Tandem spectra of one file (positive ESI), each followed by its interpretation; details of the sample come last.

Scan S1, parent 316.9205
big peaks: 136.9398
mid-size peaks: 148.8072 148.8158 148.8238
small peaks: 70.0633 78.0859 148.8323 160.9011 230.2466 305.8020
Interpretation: Likely inorganic or metal-containing ion. This scan alone may not settle the call. tR 1.0 min.

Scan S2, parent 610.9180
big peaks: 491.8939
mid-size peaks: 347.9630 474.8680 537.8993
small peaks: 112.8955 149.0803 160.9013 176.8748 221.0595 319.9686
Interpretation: Likely inorganic or metal-containing ion. tR 1.0 min.

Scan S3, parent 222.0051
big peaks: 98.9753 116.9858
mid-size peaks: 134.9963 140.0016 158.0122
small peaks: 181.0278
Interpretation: Reads as calcium adduct ion (CaC6H9NO4Na+). tR 1.1 min.

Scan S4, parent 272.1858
big peaks: 123.1167 [C9H15+] 272.1850 [precursor]
mid-size peaks: 81.0698 [C6H9+] 84.0806 [C5H10N+] 115.0388 [C5H7O3+]
small peaks: 95.0854 [C7H11+] 112.8957 140.1430 [C9H18N+]
Interpretation: [M+H]+ of C14H25NO4; a weak lead is COC(=O)CCC(=O)OC1CC(C)(C)NC(C)(C)C1 or something close to it. tR 1.1 min.
Structure candidates for C14H25NO4 [M+H]+, most likely first: COC(=O)CCC(=O)OC1CC(C)(C)NC(C)(C)C1, p=38%; CC1(C)CC(OC(=O)CCCC(=O)O)CC(C)(C)N1, p=37%; other, p=25%

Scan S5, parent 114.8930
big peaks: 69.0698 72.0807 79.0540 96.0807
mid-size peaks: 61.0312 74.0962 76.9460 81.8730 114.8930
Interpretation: No formula scored well. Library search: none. tR 1.1 min.

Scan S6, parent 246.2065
big peaks: 102.0912 [C5H12NO+] 246.2056 [precursor]
mid-size peaks: 73.0284 [C3H5O2+] 85.0645 [C5H9O+]
small peaks: 84.0806 [C5H10N+] 112.8954 123.1168 [C9H15+] 129.0910 [C7H13O2+] 148.8100 148.8178
Interpretation: [M+H]+ of C13H27NO3; best candidate, uncertain: CC1(C)CC(OCCO)CC(C)(C)N1CCO. tR 1.2 min.
Structure candidates for C13H27NO3 [M+H]+, most likely first: CC1(C)CC(OCCO)CC(C)(C)N1CCO, p=70%; 1,3-bis(2-hydroxyethyl)-2,2,6,6-tetramethylpiperidin-4-ol, CC1(C)CC(O)C(CCO)C(C)(C)N1CCO, p=3%; other, p=27%

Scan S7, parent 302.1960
big peaks: 102.0912 [C5H12NO+] 302.1952 [precursor]
mid-size peaks: 81.0697 [C6H9+] 112.8955 123.1163 [C9H15+]
small peaks: 84.0807 [C5H10N+] 94.9294 136.9399 138.9377 145.1650
Interpretation: Ion formula probably C15H28NO5+. This scan alone may not settle the call. tR 1.2 min.
Structure candidates for C15H27NO5 [M+H]+, most likely first: CC1(C)CC(OC(=O)CCC(=O)O)CC(C)(C)N1CCO, p=13%; CCON1C(C)(C)CC(OC(=O)CCC(=O)O)CC1(C)C, p=5%; other, p=82%

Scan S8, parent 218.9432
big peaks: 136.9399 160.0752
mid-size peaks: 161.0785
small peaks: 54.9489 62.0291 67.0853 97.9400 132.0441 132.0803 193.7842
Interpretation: Reads as salt cluster ion (C4H6O4NaK2+). tR 1.3 min.

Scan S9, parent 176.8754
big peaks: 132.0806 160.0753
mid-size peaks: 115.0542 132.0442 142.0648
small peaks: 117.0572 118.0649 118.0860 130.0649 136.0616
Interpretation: No formula scored well. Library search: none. tR 1.3 min.

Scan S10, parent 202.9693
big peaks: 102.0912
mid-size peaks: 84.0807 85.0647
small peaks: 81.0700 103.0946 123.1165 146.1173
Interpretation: No formula scored well. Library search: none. tR 1.4 min.

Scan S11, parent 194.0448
big peaks: 120.0440 [C7H6NO+] 148.0390 [C8H6NO2+]
mid-size peaks: 92.0493 [C6H6N+]
small peaks: 83.9446 120.0399 135.0438 [C8H7O2+] 148.9957 156.9858 159.8506 162.8689
Interpretation: C9H8NO4+; most likely C9H7NO4 as [M+H]+. No structure assigned. tR 1.4 min.
Structure candidates for C9H7NO4 [M+H]+, most likely first: Dopachrome, O=C1C=C2CC(C(=O)O)NC2=CC1=O, p=38%; 6-hydroxy-5-oxo-1,7a-dihydroindole-2-carboxylic acid, O=C(O)C1=CC2=CC(=O)C(O)=CC2N1, p=16%; 5,6-Dihydroxy-1H-indole-2-carboxylic acid, O=C(O)c1cc2cc(O)c(O)cc2[nH]1, p=11%; other, p=35%

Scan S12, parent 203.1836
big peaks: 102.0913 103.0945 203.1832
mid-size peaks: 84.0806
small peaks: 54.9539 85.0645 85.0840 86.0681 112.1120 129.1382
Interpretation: [M+H]+ of C11H23NO2, probably 4-Hydroxy-1-(2-hydroxyethyl)-2,2,6,6-tetramethylpiperidine, CC1(C)CC(O)CC(C)(C)N1CCO. Class: Piperidines. The selected precursor is its M+1 isotope peak. tR 1.4 min.

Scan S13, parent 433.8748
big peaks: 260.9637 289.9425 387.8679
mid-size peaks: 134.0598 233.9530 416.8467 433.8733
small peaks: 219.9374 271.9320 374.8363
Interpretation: Likely inorganic or metal-containing ion. tR 1.4 min.

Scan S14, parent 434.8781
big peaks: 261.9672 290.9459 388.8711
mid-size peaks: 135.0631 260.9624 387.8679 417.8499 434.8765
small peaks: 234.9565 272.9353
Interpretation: Likely inorganic or metal-containing ion. tR 1.5 min.

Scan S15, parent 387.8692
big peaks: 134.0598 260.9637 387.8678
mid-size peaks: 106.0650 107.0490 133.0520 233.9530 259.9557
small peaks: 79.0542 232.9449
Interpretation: Low-mass fragments fit 107.0490 C7H7O+, 106.0650 C7H8N+. No formula scored well. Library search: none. tR 1.5 min.

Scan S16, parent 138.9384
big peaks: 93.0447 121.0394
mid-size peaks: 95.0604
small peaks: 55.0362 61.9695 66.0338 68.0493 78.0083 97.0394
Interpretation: No formula scored well. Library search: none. tR 1.5 min.

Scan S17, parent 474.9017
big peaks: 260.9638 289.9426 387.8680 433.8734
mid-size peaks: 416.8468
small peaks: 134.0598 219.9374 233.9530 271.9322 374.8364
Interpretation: Likely inorganic or metal-containing ion. tR 1.5 min.

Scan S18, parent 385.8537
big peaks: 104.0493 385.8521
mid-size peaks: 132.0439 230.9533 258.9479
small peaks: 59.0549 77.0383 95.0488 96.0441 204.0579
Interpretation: Low-mass fragments fit 104.0493 C7H6N+, 95.0488 C6H7O+. No formula scored well. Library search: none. tR 1.5 min.

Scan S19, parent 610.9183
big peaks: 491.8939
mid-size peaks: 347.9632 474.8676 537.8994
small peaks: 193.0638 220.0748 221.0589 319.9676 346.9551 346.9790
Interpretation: Likely inorganic or metal-containing ion. tR 1.5 min.

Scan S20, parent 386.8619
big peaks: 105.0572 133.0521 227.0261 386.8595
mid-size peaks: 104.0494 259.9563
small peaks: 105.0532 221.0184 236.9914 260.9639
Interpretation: Low-mass fragments fit 104.0494 C7H6N+. No formula scored well. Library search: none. tR 1.5 min.

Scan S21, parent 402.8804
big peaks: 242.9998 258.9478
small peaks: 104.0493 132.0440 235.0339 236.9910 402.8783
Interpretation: Low-mass fragments fit 132.0440 C8H6NO+, 104.0493 C7H6N+. No formula scored well. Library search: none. tR 1.5 min.

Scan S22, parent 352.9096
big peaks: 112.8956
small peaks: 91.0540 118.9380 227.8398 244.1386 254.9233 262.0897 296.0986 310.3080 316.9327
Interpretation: Likely inorganic or metal-containing ion. tR 1.6 min.

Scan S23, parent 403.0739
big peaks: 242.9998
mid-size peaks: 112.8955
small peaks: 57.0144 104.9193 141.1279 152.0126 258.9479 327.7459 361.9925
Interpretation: Ranked ion formulas (unconfirmed): C14H19N4O6S2+ (score 0.20, explains 60%). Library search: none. tR 1.7 min.

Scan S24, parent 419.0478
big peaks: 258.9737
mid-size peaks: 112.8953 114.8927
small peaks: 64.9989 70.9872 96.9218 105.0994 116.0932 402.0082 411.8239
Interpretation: Likely inorganic or metal-containing ion. tR 1.7 min.

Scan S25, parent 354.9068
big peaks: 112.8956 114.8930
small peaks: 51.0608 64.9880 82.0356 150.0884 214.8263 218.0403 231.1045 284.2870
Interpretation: Likely inorganic or metal-containing ion. tR 1.7 min.

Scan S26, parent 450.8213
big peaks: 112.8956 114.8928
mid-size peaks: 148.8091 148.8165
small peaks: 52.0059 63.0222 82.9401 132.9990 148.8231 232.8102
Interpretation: Likely inorganic or metal-containing ion. tR 1.7 min.

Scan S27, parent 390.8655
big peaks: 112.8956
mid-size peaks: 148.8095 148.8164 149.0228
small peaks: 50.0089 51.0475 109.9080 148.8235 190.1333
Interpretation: Likely inorganic or metal-containing ion. tR 1.8 min.

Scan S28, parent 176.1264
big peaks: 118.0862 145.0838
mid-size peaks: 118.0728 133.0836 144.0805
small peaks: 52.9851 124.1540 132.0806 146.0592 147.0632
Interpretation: Ion formula probably C11H15N2+. The selected precursor is its M+1 isotope peak. tR 1.8 min.

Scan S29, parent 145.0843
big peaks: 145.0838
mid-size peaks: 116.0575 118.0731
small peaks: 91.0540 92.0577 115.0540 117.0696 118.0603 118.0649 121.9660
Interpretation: The ion is C10H10N+. The selected precursor is its M+1 isotope peak. tR 1.8 min.

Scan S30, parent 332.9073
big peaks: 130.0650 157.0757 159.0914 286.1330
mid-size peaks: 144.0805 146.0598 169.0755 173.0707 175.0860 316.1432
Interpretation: Low-mass fragments fit 130.0650 C9H8N+. No formula scored well. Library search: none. tR 1.8 min.

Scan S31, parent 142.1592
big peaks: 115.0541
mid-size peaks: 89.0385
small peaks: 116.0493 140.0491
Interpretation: Ion formula probably C9H20N+. Much of the strong signal is not assigned to this ion. tR 1.9 min.

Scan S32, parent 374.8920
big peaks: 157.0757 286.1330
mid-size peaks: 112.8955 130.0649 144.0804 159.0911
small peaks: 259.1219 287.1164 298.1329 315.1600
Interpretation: Low-mass fragments fit 157.0757 C10H9N2+, 144.0804 C10H10N+, 130.0649 C9H8N+. No formula scored well. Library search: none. tR 1.9 min.

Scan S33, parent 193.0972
big peaks: 118.0649 [C8H8N+] 130.0649 [C9H8N+] 136.0754 [C8H10NO+ (piece *Nc1ccccc1C(C)=O)] 146.0597 [C9H8NO+] 148.0753 [C9H10NO+]
mid-size peaks: 91.0542 [C7H7+]
small peaks: 94.0651 [C6H8N+] 106.0651 [C7H8N+] 128.0492 [C9H6N+] 176.0703 [C10H10NO2+]
Interpretation: [M+H]+ of C10H12N2O2, probably N-(2-acetylphenyl)-2-aminoacetamide, CC(=O)c1ccccc1NC(=O)CN. tR 1.9 min.
Structure candidates for C10H12N2O2 [M+H]+, most likely first: N-(2-acetylphenyl)-2-aminoacetamide, CC(=O)c1ccccc1NC(=O)CN, p=74%; other, p=26%

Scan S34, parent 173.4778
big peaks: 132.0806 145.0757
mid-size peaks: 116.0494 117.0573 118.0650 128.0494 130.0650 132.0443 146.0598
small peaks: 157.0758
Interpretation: No formula scored well. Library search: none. tR 1.9 min.

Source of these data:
Acquired on: Thermo Fusion
Run details: method: positive ion mode; run type: standard; material: metabolite standards
Data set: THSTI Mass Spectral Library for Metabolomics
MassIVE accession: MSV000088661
